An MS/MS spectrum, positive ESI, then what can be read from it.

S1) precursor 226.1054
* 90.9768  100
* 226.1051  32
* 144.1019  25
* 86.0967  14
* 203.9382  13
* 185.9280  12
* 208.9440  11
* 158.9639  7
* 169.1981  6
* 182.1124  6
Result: By mass alone: 144.1019 C7H14NO2+, 86.0967 C5H12N+. tR 94 s.

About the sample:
Organism: Pseudomonas psychrophila
Acquired on: Q Exactive
Preparation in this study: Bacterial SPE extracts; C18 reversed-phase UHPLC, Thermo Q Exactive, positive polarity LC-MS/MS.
Sample: method: C18 RP, positive, Q Exactive
Dataset: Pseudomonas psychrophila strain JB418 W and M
Keywords: bacteria, cheese culture
